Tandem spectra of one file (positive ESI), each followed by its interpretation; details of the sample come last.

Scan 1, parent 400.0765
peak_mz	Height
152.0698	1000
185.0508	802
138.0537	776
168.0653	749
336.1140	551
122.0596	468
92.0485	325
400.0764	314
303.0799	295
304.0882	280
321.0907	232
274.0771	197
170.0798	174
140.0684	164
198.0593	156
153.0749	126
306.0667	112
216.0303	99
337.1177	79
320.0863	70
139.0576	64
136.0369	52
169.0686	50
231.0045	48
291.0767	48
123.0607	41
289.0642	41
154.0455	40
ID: [M+H]+ of C16H15F2N3O5S, probably COc1ccnc(CS(=O)(=O)c2nc3ccc(OC(F)F)cc3[nH]2)c1OC. Class: Benzimidazoles. Confidence 0.80. tR 248 s.
Chance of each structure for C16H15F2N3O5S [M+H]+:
80% COc1ccnc(CS(=O)(=O)c2nc3ccc(OC(F)F)cc3[nH]2)c1OC
20% something else
Peak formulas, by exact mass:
400.0764: C16H16F2N3O5S+ (precursor)
336.1140: C16H16F2N3O3+ (O2S lost)
306.0667: C14H10F2N3O3+ (C2H6O2S lost)
274.0771: C14H10F2N3O+
231.0045: C7H7N2O5S+
138.0537: C7H8NO2+ (piece *c1nccc(OC)c1OC)
92.0485: C6H6N+

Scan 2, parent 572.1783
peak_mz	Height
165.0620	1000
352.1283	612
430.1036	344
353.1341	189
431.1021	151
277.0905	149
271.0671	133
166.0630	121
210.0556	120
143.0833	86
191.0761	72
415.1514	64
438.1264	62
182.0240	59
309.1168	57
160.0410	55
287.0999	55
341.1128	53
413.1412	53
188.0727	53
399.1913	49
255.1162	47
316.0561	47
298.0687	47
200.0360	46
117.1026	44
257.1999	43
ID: [M+Na]+ of C24H31N5O8S; a weak lead is CCN1CCN(C(=O)NC(C(=O)NC(C(=O)OC)C2NC(C(=O)O)C(C)(C)S2)c2ccccc2)C(=O)C1=O or something close to it. Confidence 0.54. tR 256 s.
Chance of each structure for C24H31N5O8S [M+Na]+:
54% CCN1CCN(C(=O)NC(C(=O)NC(C(=O)OC)C2NC(C(=O)O)C(C)(C)S2)c2ccccc2)C(=O)C1=O
46% something else
Peak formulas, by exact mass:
257.1999: C17H25N2+
200.0360: C8H10NO3S+
191.0761: C5H11N4O4+
188.0727: C8H14NO2S+
182.0240: C6H9NNaO2S+
165.0620: C6H10N2NaO2+
160.0410: C6H10NO2S+
117.1026: C5H13N2O+

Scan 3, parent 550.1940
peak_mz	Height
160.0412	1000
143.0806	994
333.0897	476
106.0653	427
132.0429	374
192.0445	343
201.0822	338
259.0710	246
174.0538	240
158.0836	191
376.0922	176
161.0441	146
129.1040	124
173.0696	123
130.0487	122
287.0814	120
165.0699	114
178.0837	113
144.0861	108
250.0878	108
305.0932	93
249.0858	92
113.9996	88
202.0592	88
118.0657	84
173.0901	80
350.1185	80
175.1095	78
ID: Best ion formula, uncertain: C24H32N5O8S+. Confidence 0.59. tR 246 s.
Chance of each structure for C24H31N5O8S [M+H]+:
9% CCN(CCCNC(=O)NC(C(=O)NC1C(=O)N2C1SC(C)(C)C2C(=O)O)c1ccccc1)C(=O)C(=O)O (in silico)
4% CCN(CCNC(=O)NC(C(=O)NC1C(=O)N2C1SC(C)(C)C2C(=O)O)c1ccccc1)C(=O)C(=O)OC (in silico)
87% something else
Peak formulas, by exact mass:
350.1185: C21H20NO2S+
259.0710: C13H11N2O4+
250.0878: C13H16NO2S+
249.0858: C12H13N2O4+
178.0837: C8H10N4O+•
174.0538: C10H8NO2+
173.0901: C7H13N2O3+
173.0696: C10H9N2O+
165.0699: C13H9+
160.0412: C6H10NO2S+
158.0836: C10H10N2+•
143.0806: C6H11N2O2+
132.0429: C8H6NO+
130.0487: C5H8NO3+
113.9996: C4H4NOS+
106.0653: C7H8N+

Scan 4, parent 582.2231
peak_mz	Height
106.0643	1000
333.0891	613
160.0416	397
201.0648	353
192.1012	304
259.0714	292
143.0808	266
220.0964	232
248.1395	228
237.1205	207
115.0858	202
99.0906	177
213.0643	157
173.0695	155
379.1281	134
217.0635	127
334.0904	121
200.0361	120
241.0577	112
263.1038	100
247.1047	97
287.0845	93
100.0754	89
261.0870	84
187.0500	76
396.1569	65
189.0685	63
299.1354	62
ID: Likely formula C25H35N5O9S ([M+H]+, ion C25H36N5O9S+). Confidence 0.75. tR 223 s.
Chance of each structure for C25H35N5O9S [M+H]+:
15% CCOC(=O)C(NC(=O)C(NC(=O)NCCN(CC)C(=O)C(=O)O)c1ccccc1)C1NC(C(=O)O)C(C)(C)S1 (in silico)
85% something else
Peak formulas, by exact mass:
396.1569: C18H26N3O5S+
220.0964: C12H14NO3+
200.0361: C8H10NO3S+
192.1012: C11H14NO2+
187.0500: C10H7N2O2+
173.0695: C10H9N2O+
160.0416: C6H10NO2S+
143.0808: C6H11N2O2+
115.0858: C5H11N2O+
106.0643: C7H8N+
100.0754: C5H10NO+
99.0906: C5H11N2+

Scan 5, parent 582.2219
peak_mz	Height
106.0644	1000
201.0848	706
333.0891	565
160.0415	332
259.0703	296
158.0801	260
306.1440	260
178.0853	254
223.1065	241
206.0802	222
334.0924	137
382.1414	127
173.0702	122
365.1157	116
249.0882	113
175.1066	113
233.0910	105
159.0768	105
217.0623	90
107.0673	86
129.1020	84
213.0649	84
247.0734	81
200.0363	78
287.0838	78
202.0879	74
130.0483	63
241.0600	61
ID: Best ion formula, uncertain: C25H36N5O9S+. Confidence 0.69. tR 253 s.
Peak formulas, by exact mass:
382.1414: C17H24N3O5S+
365.1157: C17H21N2O5S+
306.1440: C15H20N3O4+
233.0910: C12H13N2O3+
223.1065: C11H15N2O3+
206.0802: C11H12NO3+
201.0848: C8H13N2O4+
200.0363: C8H10NO3S+
178.0853: C10H12NO2+
175.1066: C7H15N2O3+
173.0702: C10H9N2O+
160.0415: C6H10NO2S+
158.0801: C7H12NO3+
130.0483: C5H8NO3+
129.1020: C6H13N2O+
106.0644: C7H8N+

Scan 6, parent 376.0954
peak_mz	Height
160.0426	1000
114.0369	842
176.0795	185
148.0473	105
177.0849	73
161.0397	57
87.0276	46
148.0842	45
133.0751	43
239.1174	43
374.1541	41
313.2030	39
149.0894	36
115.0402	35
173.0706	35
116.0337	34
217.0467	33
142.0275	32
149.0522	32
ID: Likely formula C17H17N3O5S ([M+H]+, ion C17H18N3O5S+). Confidence 0.71. tR 232 s.
Chance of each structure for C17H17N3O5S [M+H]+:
46% CC1(C)SC2C(NC(=O)C(N=C=O)c3ccccc3)C(=O)N2C1C(=O)O
8% CC1(C)SC2C(N3C(=O)NC(c4ccccc4)C3=O)C(=O)N2C1C(=O)O
46% something else
Peak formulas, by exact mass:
239.1174: C15H15N2O+
160.0426: C6H10NO2S+
133.0751: C8H9N2+
114.0369: C5H8NS+

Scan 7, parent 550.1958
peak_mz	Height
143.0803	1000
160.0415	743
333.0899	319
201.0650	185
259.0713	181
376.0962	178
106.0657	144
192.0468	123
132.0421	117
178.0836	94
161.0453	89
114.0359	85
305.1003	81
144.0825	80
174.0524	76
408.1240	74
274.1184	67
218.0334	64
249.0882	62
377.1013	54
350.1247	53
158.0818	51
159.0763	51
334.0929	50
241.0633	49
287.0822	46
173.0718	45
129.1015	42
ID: [M+H]+ of C24H31N5O8S; a weak lead is CCN1CCN(C(=O)NC(C(=O)NC(C(=O)OC)C2NC(C(=O)O)C(C)(C)S2)c2ccccc2)C(=O)C1=O or something close to it. Class: Carboxylic acids and derivatives. Confidence 0.63. tR 248 s.
Chance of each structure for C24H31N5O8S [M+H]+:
63% CCN1CCN(C(=O)NC(C(=O)NC(C(=O)OC)C2NC(C(=O)O)C(C)(C)S2)c2ccccc2)C(=O)C1=O
37% something else
Peak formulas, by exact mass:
192.0468: C10H10NOS+
160.0415: C6H10NO2S+
159.0763: C6H11N2O3+
143.0803: C6H11N2O2+
132.0421: C6H4N4+•
129.1015: C6H13N2O+
114.0359: C5H8NS+

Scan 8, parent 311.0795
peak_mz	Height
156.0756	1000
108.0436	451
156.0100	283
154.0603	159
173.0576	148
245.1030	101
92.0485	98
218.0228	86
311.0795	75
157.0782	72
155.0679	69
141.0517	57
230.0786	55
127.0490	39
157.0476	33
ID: [M+H]+ of C12H14N4O4S, probably Sulfadimethoxine, COc1cc(NS(=O)(=O)c2ccc(N)cc2)nc(OC)n1. Class: Benzene and substituted derivatives. Confidence 0.79. tR 230 s.
Chance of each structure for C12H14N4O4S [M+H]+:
79% Sulfadimethoxine, COc1cc(NS(=O)(=O)c2ccc(N)cc2)nc(OC)n1
9% sulphamoprine, COc1cc(OC)nc(NS(=O)(=O)c2ccc(N)cc2)n1
5% Sulfadoxine, COc1ncnc(NS(=O)(=O)c2ccc(N)cc2)c1OC
7% something else
Peak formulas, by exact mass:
311.0795: C12H15N4O4S+ (precursor)
245.1030: C12H13N4O2+ (H2O2S lost)
218.0228: C6H8N3O4S+ (piece *S(=O)(=O)Nc1cc(OC)nc(OC)n1)
156.0756: C6H10N3O2+ (piece *Nc1cc(OC)nc(OC)n1)
156.0100: C6H6NO2S+ (piece *S(=O)(=O)c1ccc(N)cc1)
154.0603: C6H8N3O2+ (piece *Nc1cc(OC)nc(OC)n1)
108.0436: C6H6NO+
92.0485: C6H6N+ (piece *c1ccc(N)cc1)

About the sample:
Species: Homo sapiens
Mass spectrometer: maXis
Material: plasma
Title: S aureus infection biomarkers
